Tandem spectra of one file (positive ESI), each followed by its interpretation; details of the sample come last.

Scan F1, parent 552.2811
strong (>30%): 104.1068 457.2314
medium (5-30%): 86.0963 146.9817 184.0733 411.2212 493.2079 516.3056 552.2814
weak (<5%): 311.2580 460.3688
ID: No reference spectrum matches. Formula: undetermined. Neutral losses: HCl to 516.3056, C3H9N to 493.2079. Small ions: 104.1068 C5H14NO+, 86.0963 C5H12N+. Possible markers: 104.1068 (choline). Retention 16.5 min.

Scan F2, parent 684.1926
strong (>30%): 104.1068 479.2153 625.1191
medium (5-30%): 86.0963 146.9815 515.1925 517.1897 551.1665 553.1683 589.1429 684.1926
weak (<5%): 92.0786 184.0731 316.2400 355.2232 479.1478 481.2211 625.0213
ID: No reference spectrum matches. Formula: undetermined. Neutral losses: C3H9N to 625.1191. Small ions: 104.1068 C5H14NO+, 86.0963 C5H12N+. Possible markers: 104.1068 (choline). Retention 16.5 min.

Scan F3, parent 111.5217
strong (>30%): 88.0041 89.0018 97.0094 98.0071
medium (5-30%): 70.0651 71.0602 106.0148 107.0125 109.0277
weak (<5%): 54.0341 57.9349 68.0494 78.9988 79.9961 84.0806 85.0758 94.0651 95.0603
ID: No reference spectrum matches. Formula: undetermined. Retention 16.6 min.

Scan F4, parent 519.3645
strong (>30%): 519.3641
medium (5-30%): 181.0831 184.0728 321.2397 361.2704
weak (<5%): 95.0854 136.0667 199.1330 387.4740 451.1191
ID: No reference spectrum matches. Candidate ion formulas, none certain: C29H52NaO6+, score 0.24. Small ions: 95.0854 C7H11+. Retention 16.7 min.

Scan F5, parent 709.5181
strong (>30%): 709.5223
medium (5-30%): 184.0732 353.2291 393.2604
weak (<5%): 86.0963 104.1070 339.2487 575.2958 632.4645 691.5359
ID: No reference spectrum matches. Formula: undetermined. Small ions: 104.1070 C5H14NO+, 86.0963 C5H12N+. Retention 16.8 min.

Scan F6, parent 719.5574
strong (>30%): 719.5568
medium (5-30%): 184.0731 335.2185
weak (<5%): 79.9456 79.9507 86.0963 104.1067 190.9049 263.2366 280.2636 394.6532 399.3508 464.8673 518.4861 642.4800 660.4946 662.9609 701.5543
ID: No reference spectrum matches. Formula: undetermined. Small ions: 104.1067 C5H14NO+, 86.0963 C5H12N+. Possible markers: 104.1067 (choline). Retention 16.9 min.

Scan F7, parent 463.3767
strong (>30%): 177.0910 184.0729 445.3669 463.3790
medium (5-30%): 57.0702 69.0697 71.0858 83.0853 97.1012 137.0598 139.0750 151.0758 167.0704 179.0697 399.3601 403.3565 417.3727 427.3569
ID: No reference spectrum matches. Formula: undetermined. Neutral losses: H2O to 445.3669, 2 H2O to 427.3569, CH2O2 to 417.3727, C2H4O2 to 403.3565. Small ions: 167.0704 C9H11O3+, 151.0758 C9H11O2+, 137.0598 C8H9O2+, 97.1012 C7H13+, 83.0853 C6H11+, 71.0858 C5H11+, 69.0697 C5H9+, 57.0702 C4H9+. Retention 17.0 min.

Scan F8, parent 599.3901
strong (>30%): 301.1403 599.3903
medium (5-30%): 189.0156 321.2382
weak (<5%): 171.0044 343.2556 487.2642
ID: Likely formula C34H56O7 ([M+Na]+, ion C34H56NaO7+). Retention 17.0 min.
Fragment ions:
- 189.0156: C8H6NaO4+
- 301.1403: C16H22NaO4+
- 487.2642: C26H40NaO7+
- 599.3903: precursor

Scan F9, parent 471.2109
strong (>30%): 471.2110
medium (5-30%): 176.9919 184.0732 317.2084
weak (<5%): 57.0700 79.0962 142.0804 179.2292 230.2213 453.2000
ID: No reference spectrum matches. Formula: undetermined. Neutral losses: H2O to 453.2000. Small ions: 57.0700 C4H9+. Retention 17.4 min.

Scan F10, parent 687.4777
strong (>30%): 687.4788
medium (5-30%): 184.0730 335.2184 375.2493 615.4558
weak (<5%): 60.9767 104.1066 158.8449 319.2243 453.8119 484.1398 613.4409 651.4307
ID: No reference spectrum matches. Candidate ion formulas, none certain: C36H67N2O10+, score 0.14. Small ions: 104.1066 C5H14NO+. Retention 17.4 min.

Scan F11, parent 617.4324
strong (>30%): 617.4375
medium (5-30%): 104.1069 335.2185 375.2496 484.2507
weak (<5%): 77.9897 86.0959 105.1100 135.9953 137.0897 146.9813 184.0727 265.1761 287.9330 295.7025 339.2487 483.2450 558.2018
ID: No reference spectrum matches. Formula: undetermined. Small ions: 104.1069 C5H14NO+, 86.0959 C5H12N+. Possible markers: 104.1069 (choline). Retention 17.6 min.

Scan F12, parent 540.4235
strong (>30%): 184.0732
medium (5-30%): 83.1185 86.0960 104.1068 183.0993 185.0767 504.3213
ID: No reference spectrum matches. Formula: undetermined. Small ions: 104.1068 C5H14NO+, 86.0960 C5H12N+. Retention 17.7 min.

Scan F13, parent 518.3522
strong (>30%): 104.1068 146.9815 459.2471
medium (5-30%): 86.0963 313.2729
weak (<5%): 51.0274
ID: Ion formula probably C23H52NO11+. This spectrum alone may not be enough to confirm it. Much of the strong signal is not assigned to this ion. Retention 17.7 min.

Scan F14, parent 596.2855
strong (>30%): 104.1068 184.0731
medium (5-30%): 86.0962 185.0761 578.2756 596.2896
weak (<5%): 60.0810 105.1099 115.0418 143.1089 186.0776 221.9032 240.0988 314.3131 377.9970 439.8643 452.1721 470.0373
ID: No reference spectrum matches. Formula: undetermined. Small ions: 104.1068 C5H14NO+, 86.0962 C5H12N+. Possible markers: 104.1068 (choline). Retention 17.9 min.

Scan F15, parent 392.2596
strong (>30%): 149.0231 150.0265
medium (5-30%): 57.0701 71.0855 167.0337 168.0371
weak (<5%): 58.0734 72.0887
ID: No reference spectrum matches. Formula: undetermined. Small ions: 71.0855 C5H11+, 57.0701 C4H9+. Retention 17.9 min.

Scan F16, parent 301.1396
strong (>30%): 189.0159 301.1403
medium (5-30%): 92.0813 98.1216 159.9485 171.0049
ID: Likely formula C16H22O4 ([M+Na]+, ion C16H22NaO4+). Likely class: Benzene and substituted derivatives. Retention 17.9 min.
Fragment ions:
- 189.0159: C8H6NaO4+
- 301.1403: precursor
Ranked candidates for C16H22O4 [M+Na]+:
- 0.30 Dibutyl phthalate, CCCCOC(=O)c1ccccc1C(=O)OCCCC
- 0.13 MEHP, CCCCC(CC)COC(=O)c1ccccc1C(=O)O
- 0.10 Octyl hydrogen phthalate, CCCCCCCCOC(=O)c1ccccc1C(=O)O
- 0.05 2-octan-2-yloxycarbonylbenzoic acid, CCCCCCC(C)OC(=O)c1ccccc1C(=O)O
- 0.42 other

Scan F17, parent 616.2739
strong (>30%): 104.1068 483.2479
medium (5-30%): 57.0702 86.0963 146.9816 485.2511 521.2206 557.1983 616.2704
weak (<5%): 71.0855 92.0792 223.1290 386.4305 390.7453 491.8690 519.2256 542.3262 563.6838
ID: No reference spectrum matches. Formula: undetermined. Small ions: 104.1068 C5H14NO+, 86.0963 C5H12N+, 57.0702 C4H9+. Possible markers: 104.1068 (choline), 86.0963 (leucine or isoleucine immonium). Retention 17.9 min.

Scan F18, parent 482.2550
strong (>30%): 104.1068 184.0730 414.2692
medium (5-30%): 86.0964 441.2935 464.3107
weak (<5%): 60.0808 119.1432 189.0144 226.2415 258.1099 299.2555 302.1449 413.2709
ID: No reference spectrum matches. Formula: undetermined. Small ions: 104.1068 C5H14NO+, 86.0964 C5H12N+. Possible markers: 104.1068 (choline). Retention 17.9 min.

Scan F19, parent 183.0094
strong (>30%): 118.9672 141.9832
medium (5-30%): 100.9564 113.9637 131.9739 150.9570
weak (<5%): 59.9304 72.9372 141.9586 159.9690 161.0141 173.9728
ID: Reads as inorganic or metal-containing ion. Retention 18.0 min.

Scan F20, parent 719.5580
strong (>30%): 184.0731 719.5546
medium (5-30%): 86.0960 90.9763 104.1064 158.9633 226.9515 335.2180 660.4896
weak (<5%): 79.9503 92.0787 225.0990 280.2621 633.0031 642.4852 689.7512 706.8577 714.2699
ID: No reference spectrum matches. Formula: undetermined. Small ions: 104.1064 C5H14NO+, 86.0960 C5H12N+. Possible markers: 104.1064 (choline). Retention 18.0 min.

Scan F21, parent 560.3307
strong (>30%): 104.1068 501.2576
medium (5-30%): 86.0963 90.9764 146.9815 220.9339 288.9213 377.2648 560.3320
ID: Likely the lipid LPC 18:1;O (C26H52NO8P, [M+Na]+). Retention 18.0 min.
Fragment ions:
- 86.0963: C5H12N+
- 104.1068: C5H14NO+
- 146.9815: C2H5NaO4P+
- 377.2648: C21H38NaO4+
- 501.2576: C23H43NaO8P+ (C3H9N lost)
- 560.3320: precursor

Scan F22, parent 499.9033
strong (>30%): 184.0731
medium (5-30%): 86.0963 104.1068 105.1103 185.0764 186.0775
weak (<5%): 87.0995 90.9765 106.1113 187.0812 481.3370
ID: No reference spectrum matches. Formula: undetermined. Small ions: 104.1068 C5H14NO+, 86.0963 C5H12N+. Possible markers: 104.1068 (choline). Retention 18.0 min.

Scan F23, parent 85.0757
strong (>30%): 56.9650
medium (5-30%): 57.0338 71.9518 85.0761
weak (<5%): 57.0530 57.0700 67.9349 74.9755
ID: Ion formula probably C4H9N2+. Retention 18.3 min.

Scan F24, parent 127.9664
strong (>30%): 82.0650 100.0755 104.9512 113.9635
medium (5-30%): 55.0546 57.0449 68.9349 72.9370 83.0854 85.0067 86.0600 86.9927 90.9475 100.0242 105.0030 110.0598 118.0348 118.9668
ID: Likely iron adduct ion: FeC2H4N2O+. Retention 18.4 min.

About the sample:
Species: Homo sapiens
Preparation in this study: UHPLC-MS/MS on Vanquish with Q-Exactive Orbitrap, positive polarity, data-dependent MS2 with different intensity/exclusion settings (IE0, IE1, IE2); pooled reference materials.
Sample metadata: method: LC-MS/MS positive, data-dependent MS2 setting IE2; material: serum (reference material SRM 971)
Project: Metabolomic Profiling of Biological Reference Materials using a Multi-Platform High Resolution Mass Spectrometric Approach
Tags: Metabolomics, Biofluid
MassIVE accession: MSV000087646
